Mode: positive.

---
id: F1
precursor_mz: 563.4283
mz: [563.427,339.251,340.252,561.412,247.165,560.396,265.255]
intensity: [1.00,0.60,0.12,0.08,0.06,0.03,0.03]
annotation: ["C32H60NaO6+ precursor","C20H35O4+",null,null,"C14H24NaO2+",null,null]
-> Ion formula probably C32H60NaO6+. Another ion of the same compound would help confirm this. tR 10.4 min.

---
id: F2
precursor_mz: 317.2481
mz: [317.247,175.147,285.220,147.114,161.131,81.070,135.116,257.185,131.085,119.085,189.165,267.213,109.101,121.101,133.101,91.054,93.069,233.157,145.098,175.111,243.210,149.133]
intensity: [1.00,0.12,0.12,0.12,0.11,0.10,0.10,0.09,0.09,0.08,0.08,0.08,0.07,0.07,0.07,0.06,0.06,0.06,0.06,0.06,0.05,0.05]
annotation: ["C21H33O2+ precursor","C13H19+ (C8H14O2 lost)","C20H29O+ (CH4O lost)",null,"C12H17+ (C9H16O2 lost)","C6H9+","C10H15+ (C11H18O2 lost)",null,"C10H11+ (C11H22O2 lost)","C9H11+ (C12H22O2 lost)",null,null,"C8H13+","C9H13+ (C12H20O2 lost)","C10H13+ (C11H20O2 lost)","C7H7+","C7H9+",null,null,"C12H15O+ (C9H18O lost)","C18H27+ (C3H6O2 lost)","C11H17+ (C10H16O2 lost)"]
-> Ion formula probably C21H33O2+. tR 10.4 min.

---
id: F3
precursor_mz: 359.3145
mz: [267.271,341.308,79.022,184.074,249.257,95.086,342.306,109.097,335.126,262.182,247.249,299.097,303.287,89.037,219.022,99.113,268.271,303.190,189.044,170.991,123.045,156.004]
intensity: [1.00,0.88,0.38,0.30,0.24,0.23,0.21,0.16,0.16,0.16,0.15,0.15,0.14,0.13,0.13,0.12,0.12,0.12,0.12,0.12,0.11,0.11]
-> Low-mass fragments fit 95.086 C7H11+, 89.037 C7H5+. tR 10.5 min.

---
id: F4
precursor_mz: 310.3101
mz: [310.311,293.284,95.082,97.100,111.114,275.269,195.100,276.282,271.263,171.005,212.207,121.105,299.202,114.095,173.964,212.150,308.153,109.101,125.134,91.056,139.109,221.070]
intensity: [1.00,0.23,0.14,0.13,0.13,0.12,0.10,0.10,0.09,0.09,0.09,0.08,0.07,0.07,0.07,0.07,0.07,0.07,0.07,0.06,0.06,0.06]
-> Low-mass fragments fit 109.101 C8H13+. tR 10.5 min.

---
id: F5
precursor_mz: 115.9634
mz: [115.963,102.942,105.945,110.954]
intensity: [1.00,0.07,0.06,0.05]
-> Reads as inorganic or metal-containing ion. This scan alone may not settle the call. tR 10.5 min.

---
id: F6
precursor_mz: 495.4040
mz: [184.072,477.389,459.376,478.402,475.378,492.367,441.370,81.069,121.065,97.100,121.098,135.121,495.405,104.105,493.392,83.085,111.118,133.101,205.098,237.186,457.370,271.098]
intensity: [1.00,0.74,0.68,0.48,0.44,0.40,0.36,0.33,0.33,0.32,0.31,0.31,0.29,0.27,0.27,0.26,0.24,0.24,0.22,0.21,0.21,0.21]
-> Neutral losses: 3 H2O to 441.370. Low-mass fragments fit 133.101 C10H13+, 121.065 C8H9O+, 97.100 C7H13+, 83.085 C6H11+, 81.069 C6H9+. tR 10.6 min.

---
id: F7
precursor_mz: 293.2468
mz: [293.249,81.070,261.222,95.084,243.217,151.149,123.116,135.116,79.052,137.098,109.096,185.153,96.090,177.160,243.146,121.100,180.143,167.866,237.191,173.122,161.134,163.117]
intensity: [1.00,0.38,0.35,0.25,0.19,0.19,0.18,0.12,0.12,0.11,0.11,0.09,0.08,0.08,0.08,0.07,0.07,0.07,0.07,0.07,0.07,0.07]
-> Low-mass fragments fit 135.116 C10H15+, 123.116 C9H15+, 121.100 C9H13+, 81.070 C6H9+. tR 10.6 min.

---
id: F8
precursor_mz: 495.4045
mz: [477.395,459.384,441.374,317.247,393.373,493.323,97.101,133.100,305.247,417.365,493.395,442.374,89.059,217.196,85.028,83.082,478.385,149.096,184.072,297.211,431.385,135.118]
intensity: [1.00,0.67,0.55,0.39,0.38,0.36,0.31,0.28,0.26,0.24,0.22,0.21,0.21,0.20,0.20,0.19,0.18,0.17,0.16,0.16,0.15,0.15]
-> Ion formula probably C30H55O5+. tR 10.6 min.

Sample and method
Organism or sample type: Homo sapiens
Instrument: maXis 4G
Preparation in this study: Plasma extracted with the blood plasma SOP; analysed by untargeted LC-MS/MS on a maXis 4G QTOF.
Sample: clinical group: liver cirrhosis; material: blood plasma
Dataset: Nobel twin study blood plasma
Repository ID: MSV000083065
